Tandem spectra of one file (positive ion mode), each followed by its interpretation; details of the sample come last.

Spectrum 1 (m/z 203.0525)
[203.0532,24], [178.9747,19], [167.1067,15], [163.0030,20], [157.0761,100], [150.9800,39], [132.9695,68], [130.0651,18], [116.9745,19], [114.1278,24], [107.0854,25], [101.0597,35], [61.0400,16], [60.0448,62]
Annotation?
Tentative composition C6H12NaO6+. This spectrum alone may not be enough to confirm it. Much of the strong signal is not assigned to this ion. Retention 2.1 min.

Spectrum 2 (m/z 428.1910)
[428.1918,8] "precursor", [253.1628,7], [253.1402,3], [252.1593,100] "C14H22NO3+", [251.1241,4], [234.1487,20] "C14H20NO2+", [206.1541,12] "C13H20NO+"
Which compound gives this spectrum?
Tentative composition C20H30NO9+. Retention 2.1 min.

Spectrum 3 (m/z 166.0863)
[166.0863,71] "precursor", [149.0961,20], [142.0613,16], [124.0505,34], [121.1012,17], [120.9810,15], [120.0808,85] "C8H10N+ (CH2O2 lost)", [119.0857,23], [108.0443,24] "C6H6NO+ (C3H6O lost)", [107.0855,51] "C8H11+ (CHNO2 lost)", [102.9703,27], [93.0700,22] "C7H9+ (C2H3NO2 lost)", [84.9598,100], [79.0543,20] "C6H7+ (C3H5NO2 lost)"
Identity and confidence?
The ion is C9H12NO2+. May be an in-source fragment. Retention 2.1 min.

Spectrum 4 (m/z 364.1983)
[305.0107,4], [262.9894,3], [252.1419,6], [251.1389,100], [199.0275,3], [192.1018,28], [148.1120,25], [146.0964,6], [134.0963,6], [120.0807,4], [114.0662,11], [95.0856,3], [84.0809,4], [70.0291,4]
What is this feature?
By mass alone: 148.1120 C10H14N+, 146.0964 C10H12N+, 134.0963 C9H12N+, 114.0662 C4H8N3O+. Formula: undetermined. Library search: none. Retention 2.1 min.

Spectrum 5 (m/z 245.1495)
[199.0864,6], [175.0869,5] "C10H11N2O+ (CH10O3 lost)", [163.0027,8], [158.0603,9], [157.0761,23] "C10H9N2+ (CH12O4 lost)", [147.0764,32] "C5H11N2O3+ (C6H10O lost)", [130.0500,100] "C5H8NO3+", [129.0658,33] "C5H9N2O2+", [116.1070,12] "C6H14NO+", [101.0709,7] "C4H9N2O+", [86.0965,37] "C5H12N+", [84.0445,22] "C4H6NO+", [83.0605,12] "C4H7N2+", [81.0700,17] "C6H9+"
What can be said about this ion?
[M+H]+ of C11H20N2O4; best candidate, uncertain: isocaproylglutamine, CC(C)CCC(=O)NC(CCC(N)=O)C(=O)O. Retention 2.1 min.
Structure candidates for C11H20N2O4 [M+H]+, most likely first: isocaproylglutamine, CC(C)CCC(=O)NC(CCC(N)=O)C(=O)O: 62% | hexanoylglutamine, CCCCCC(=O)NC(CCC(N)=O)C(=O)O: 17% | none of these: 21%

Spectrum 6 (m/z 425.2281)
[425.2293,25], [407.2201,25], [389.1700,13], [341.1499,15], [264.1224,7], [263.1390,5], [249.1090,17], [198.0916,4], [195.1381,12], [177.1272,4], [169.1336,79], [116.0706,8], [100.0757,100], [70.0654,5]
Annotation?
Formula candidates: C21H33N2O7+ (77% of fragment height); C22H29N6O3+ (87% of fragment height). The first would be C21H32N2O7 as [M+H]+. Under C21H33N2O7+: fragments: 341.1499 C19H21N2O4+, 264.1224 C14H18NO4+, 263.1390 C14H19N2O3+, 249.1090 C9H17N2O6+, 198.0916 C13H12NO+, 195.1381 C12H19O2+, 177.1272 C12H17O+, 169.1336 C9H17N2O+, 116.0706 C5H10NO2+, 100.0757 C5H10NO+, 70.0654 C4H8N+. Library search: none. Retention 2.1 min.

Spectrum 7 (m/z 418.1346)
[225.0760,40] "C11H13O5+", [208.0684,6], [207.0654,100] "C11H11O4+", [193.0497,4] "C10H9O4+", [189.0914,7] "C12H13O2+", [175.0390,20] "C10H7O3+", [171.0807,5] "C12H11O+", [147.0439,4], [145.1013,17] "C11H13+", [143.0859,6] "C11H11+", [117.0700,7] "C9H9+", [114.0663,4], [85.0285,4], [61.0400,3]
What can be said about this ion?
[M+NH4]+ of C17H20O11; a weak lead is Sinapic acid glucuronide, COc1cc(C=CC(=O)O)cc(OC)c1OC1OC(C(=O)O)C(O)C(O)C1O or something close to it. Retention 2.1 min.
Structure candidates for C17H20O11 [M+NH4]+, most likely first: Sinapic acid glucuronide, COc1cc(C=CC(=O)O)cc(OC)c1OC1OC(C(=O)O)C(O)C(O)C1O: 11% | none of these: 89%

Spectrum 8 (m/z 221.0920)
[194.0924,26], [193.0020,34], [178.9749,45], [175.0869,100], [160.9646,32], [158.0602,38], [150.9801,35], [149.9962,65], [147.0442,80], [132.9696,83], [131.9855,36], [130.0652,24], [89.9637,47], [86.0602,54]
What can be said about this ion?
C11H13N2O3+; most likely C11H12N2O3 as [M+H]+. No structure assigned. Retention 2.1 min.

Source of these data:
Sample origin: Homo sapiens
Instrument: Q Exactive
This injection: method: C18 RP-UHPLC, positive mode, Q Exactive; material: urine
Dataset: IIN - Seed Urine Data
Accession: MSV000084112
